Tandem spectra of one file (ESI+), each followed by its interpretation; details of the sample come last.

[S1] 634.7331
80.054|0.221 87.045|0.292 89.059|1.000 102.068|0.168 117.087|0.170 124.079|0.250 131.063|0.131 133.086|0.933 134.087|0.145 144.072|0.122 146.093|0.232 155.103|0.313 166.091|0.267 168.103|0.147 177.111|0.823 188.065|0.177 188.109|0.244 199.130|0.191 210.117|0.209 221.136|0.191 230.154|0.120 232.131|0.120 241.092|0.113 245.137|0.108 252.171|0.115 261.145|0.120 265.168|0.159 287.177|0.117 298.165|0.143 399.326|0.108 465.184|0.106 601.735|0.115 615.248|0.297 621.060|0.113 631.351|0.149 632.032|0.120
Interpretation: Low-mass fragments fit 133.086 C6H13O3+, 89.059 C4H9O2+. Retention time: 4.1 min.

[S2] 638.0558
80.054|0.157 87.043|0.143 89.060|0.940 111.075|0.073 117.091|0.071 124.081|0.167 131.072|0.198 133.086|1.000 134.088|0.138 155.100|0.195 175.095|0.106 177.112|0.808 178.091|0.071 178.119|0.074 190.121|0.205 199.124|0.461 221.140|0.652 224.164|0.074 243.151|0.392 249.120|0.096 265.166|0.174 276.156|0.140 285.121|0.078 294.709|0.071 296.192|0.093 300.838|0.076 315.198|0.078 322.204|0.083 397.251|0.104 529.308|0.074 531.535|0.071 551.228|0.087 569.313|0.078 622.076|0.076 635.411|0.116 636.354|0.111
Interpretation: Low-mass fragments fit 133.086 C6H13O3+, 117.091 C6H13O2+, 89.060 C4H9O2+, 87.043 C4H7O2+. Retention time: 4.1 min.

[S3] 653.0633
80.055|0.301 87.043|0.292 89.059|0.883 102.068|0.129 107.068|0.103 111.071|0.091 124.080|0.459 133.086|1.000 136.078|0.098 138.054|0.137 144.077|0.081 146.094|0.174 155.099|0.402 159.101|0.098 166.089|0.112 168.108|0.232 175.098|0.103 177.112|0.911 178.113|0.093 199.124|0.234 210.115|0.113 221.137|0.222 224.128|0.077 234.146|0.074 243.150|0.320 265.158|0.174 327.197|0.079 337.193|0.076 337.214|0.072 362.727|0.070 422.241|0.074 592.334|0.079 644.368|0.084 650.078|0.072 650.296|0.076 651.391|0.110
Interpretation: Low-mass fragments fit 159.101 C8H15O3+, 133.086 C6H13O3+, 89.059 C4H9O2+, 87.043 C4H7O2+. Retention time: 4.2 min.

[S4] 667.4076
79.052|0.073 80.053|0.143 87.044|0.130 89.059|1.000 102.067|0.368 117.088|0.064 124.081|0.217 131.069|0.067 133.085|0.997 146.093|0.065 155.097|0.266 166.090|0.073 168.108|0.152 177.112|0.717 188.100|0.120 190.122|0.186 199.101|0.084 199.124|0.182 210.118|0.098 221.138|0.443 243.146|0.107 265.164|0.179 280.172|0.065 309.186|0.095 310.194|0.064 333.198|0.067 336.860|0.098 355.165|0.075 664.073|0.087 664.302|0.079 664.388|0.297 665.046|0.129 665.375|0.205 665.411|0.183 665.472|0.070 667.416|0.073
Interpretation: Low-mass fragments fit 89.059 C4H9O2+, 87.044 C4H7O2+. Retention time: 4.2 min.

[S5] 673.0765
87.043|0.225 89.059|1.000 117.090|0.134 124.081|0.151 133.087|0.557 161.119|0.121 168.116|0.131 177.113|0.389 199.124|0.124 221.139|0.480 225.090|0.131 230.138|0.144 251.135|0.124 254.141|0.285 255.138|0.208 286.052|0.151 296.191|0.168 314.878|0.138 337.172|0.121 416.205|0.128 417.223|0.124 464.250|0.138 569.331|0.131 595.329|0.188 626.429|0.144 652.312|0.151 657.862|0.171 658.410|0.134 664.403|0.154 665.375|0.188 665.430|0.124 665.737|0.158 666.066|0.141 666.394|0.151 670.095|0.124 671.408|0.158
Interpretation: Low-mass fragments fit 89.059 C4H9O2+, 87.043 C4H7O2+. Retention time: 4.2 min.

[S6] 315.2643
155.142|0.028 212.201|1.000[C13H26NO+] 213.204|0.131 315.264|0.109[C17H35N2O3+ precursor]
Interpretation: [M+H]+ of C17H34N2O3; best candidate, uncertain: 2-[3-(decanoylamino)propyl-dimethylazaniumyl]acetate, CCCCCCCCCC(=O)NCCC[N+](C)(C)CC(=O)[O-]. Estimated probability 0.54. Retention time: 4.2 min.
Ranked candidates for C17H34N2O3 [M+H]+: 2-[3-(decanoylamino)propyl-dimethylazaniumyl]acetate, CCCCCCCCCC(=O)NCCC[N+](C)(C)CC(=O)[O-], p=0.54; not listed, p=0.46

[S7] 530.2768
76.042|0.043 89.058|0.047 102.065|0.048 119.085|0.029 123.114|0.027 133.088|0.065 147.118|0.053 155.099|0.030 163.107|0.023 168.111|0.024 173.133|0.042[C13H17+] 175.149|0.031 177.163|0.022 185.136|0.029 198.104|0.031 199.147|0.043[C15H19+] 203.146|0.024 213.161|0.028 221.151|0.031 223.147|0.024 229.159|0.026 232.122|0.023 243.172|0.029 306.209|0.027 320.197|0.025 321.255|0.048 322.824|0.024 339.267|0.145[C24H35O+] 340.268|0.029 391.778|0.023 414.300|1.000[C23H44NO3S+] 415.303|0.208 416.312|0.029 432.314|0.173 433.312|0.034 528.270|0.032
Interpretation: [M+H]+ of C26H43NO8S; probably glycodeoxycholic acid 3-sulfate, CC(CCC(=O)NCC(=O)O)C1CCC2C3CCC4CC(OS(=O)(=O)O)CCC4(C)C3CC(O)C12C or a near isomer. Class: Steroids and steroid derivatives. Estimated probability 0.77. Retention time: 4.2 min.
Ranked candidates for C26H43NO8S [M+H]+: glycodeoxycholic acid 3-sulfate, CC(CCC(=O)NCC(=O)O)C1CCC2C3CCC4CC(OS(=O)(=O)O)CCC4(C)C3CC(O)C12C, p=0.36; CC(CCC(=O)NCC(=O)O)C1CCC2C3C(O)CC4CC(OS(=O)(=O)O)CCC4(C)C3CCC12C, p=0.08; glycochenodeoxycholic acid 7-sulfate, CC(CCC(=O)NCC(=O)O)C1CCC2C3C(OS(=O)(=O)O)CC4CC(O)CCC4(C)C3CCC12C, p=0.05; not listed, p=0.51

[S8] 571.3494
80.054|0.210 87.046|0.121 89.059|0.694[C4H9O2+] 90.060|0.072 102.068|0.303 113.059|0.121[C6H9O2+] 124.081|0.255 133.085|1.000[C6H13O3+] 142.936|0.145 144.080|0.195 146.093|0.243 155.071|0.111 155.098|0.154 166.088|0.134 168.104|0.110 177.110|0.389 188.105|0.148 199.129|0.157 221.138|0.463[C10H21O5+] 235.812|0.096 243.155|0.083 279.205|0.079 302.695|0.075 309.181|0.073 342.954|0.072 376.187|0.076 393.213|0.078[C18H33O9+] 452.250|0.123 453.250|0.103 454.299|0.144 471.260|0.076[C24H39O9+] 476.281|0.142 488.268|0.206 568.215|0.086 569.234|0.089 569.298|0.073
Interpretation: C30H51O10+; most likely C30H50O10 as [M+H]+. No structure assigned. This scan alone may not settle the call. Estimated probability 0.77. Retention time: 4.3 min.
Ranked candidates for C30H50O10 [M+H]+: CC(CCC(=O)O)C1CCC2C3C(O)CC4CC(OC5OC(CO)C(O)C(O)C5O)CCC4(C)C3CC(O)C12C, p=0.15; CC(CCC(=O)O)C1CCC2C3C(O)C(O)C4CC(OC5OC(CO)C(O)C(O)C5O)CCC4(C)C3CCC12C, p=0.04; not listed, p=0.81

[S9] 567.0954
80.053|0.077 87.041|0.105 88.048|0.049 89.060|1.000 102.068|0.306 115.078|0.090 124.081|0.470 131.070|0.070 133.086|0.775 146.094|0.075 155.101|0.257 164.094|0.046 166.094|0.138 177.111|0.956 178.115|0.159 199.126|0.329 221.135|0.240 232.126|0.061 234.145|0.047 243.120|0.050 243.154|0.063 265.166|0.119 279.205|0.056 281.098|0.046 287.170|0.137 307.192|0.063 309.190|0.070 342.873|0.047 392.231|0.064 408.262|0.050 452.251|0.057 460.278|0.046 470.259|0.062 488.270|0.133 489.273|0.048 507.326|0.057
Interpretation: Low-mass fragments fit 133.086 C6H13O3+, 131.070 C6H11O3+, 89.060 C4H9O2+. Retention time: 4.3 min.

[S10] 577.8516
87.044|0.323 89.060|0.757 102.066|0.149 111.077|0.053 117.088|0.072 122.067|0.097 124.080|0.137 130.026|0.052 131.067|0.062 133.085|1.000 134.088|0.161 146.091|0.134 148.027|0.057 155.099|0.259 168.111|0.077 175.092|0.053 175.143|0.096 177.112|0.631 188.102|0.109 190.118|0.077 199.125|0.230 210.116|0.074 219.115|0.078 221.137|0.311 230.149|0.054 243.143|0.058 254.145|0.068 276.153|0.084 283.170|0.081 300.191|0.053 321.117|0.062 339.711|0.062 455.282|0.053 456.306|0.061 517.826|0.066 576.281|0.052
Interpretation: Low-mass fragments fit 146.091 C5H12N3O2+, 102.066 C3H8N3O+, 89.060 C4H9O2+, 87.044 C4H7O2+. Retention time: 4.3 min.

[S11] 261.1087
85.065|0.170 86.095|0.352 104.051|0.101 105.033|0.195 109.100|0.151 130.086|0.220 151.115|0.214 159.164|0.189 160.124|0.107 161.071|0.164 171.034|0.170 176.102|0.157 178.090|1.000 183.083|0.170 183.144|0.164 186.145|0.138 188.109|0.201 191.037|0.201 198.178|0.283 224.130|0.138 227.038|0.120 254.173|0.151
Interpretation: Low-mass fragments fit 130.086 C6H12NO2+, 109.100 C8H13+, 85.065 C5H9O+. Retention time: 4.3 min.

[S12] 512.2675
76.039|1.000[C2H6NO2+] 81.070|0.115[C6H9+] 85.063|0.088 86.097|0.072[C5H12N+] 87.043|0.076 89.059|0.166 102.065|0.075 124.080|0.098 133.089|0.257 135.114|0.062 149.132|0.089[C11H17+] 159.115|0.147 165.091|0.066[C10H13O2+] 166.090|0.149[C6H16NO2S+] 173.133|0.092 177.112|0.253 185.131|0.087 197.130|0.115 213.165|0.172[C13H25S+] 221.138|0.122 237.157|0.076 239.180|0.079[C18H23+] 255.209|0.073[C19H27+] 311.276|0.384[C20H39S+] 312.277|0.092 321.257|0.294[C24H33+] 322.267|0.074 339.270|0.548[C21H39OS+] 340.267|0.065[C20H38NOS+] 357.280|0.078 412.292|0.070 414.299|0.792[C26H40NO3+ (H2O4S lost)] 415.304|0.252 419.223|0.171[C24H35O4S+ (C2H7NO3 lost)] 494.245|0.067 512.268|0.949[C26H42NO7S+ precursor]
Interpretation: Best ion formula, uncertain: C26H42NO7S+. Class: Steroids and steroid derivatives. Estimated probability 0.67. Retention time: 4.3 min.
Ranked candidates: CC(CCC(=O)NCC(=O)O)C1CCC2C3CC=C4CC(OS(=O)(=O)O)CCC4(C)C3CCC12C as [M+H]+, p=0.30; CC(CCC(=O)NCC(=O)O)C1CCC2C3C(O)CC4CC(OS(=O)(=O)O)CCC4(C)C3CCC12C as [M+H-H2O]+, p=0.04; not listed, p=0.66

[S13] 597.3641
87.046|0.035 89.060|0.055[C4H9O2+] 102.067|0.031 126.054|0.021 133.084|0.035 146.093|0.021 147.120|0.031 175.094|0.021 188.105|0.029 199.125|0.049 199.148|0.032 204.082|0.047 222.148|0.026 249.073|0.023 264.153|0.025 265.163|0.029 297.142|0.021 308.252|0.020 310.198|1.000 311.200|0.151 312.211|0.029 349.291|0.035 367.288|0.025 385.311|0.114 386.310|0.058 464.190|0.022 518.210|0.029 561.339|0.080[C32H49O8+ (2 H2O lost)] 562.338|0.066 580.364|0.034 595.804|0.036
Interpretation: The ion is C32H53O10+. This scan alone may not settle the call. Estimated probability 0.96. Retention time: 4.4 min.

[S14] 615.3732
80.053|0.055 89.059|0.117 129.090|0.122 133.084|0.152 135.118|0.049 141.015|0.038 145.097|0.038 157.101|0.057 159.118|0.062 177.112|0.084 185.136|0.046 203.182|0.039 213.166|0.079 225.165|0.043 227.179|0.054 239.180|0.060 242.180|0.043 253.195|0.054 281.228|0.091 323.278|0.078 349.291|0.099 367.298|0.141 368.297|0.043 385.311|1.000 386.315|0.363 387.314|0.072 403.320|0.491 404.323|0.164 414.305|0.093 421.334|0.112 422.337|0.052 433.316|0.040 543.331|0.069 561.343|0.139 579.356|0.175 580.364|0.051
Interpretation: Best ion formula, uncertain: C32H55O11+. Retention time: 4.4 min.

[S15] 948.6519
158.080|0.026 199.148|0.042[C15H19+] 209.133|0.045[C16H17+] 211.145|0.025 213.164|0.036 227.143|0.071[C16H19O+] 227.177|0.023 241.156|0.021 319.241|0.108[C24H31+] 337.253|0.289[C24H33O+] 338.255|0.102 412.285|1.000[C26H38NO3+] 413.289|0.283 414.289|0.032 430.296|0.584[C26H40NO4+] 431.300|0.147 432.303|0.028 448.305|0.298[C26H42NO5+] 449.308|0.066 466.317|0.720[C26H44NO6+] 467.322|0.210 468.327|0.036 483.343|0.246 484.346|0.061 488.298|0.528[C28H42NO6+] 489.300|0.101 504.262|0.077[C33H34N3O2+] 505.267|0.034 717.952|0.023 931.627|0.501[C52H87N2O12+ (NH3 lost)] 932.630|0.265[C52H88N2O12+•] 933.632|0.087 948.655|0.109[C52H90N3O12+ precursor]
Interpretation: [2M+NH4]+ of C26H43NO6; probably glycocholic acid, CC(CCC(=O)NCC(=O)O)C1CCC2C3C(O)CC4CC(O)CCC4(C)C3CC(O)C12C or a near isomer. Class: Steroids and steroid derivatives. This ion alone may not settle the call. Estimated probability 0.82. Retention time: 4.4 min.

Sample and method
Source: Homo sapiens
Instrument: maXis
Study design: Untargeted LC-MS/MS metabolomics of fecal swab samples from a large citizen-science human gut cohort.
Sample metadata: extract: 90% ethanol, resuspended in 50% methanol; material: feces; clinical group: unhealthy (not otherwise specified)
Project: AmericanGut3K dataset
Tags: Fecal
Accession: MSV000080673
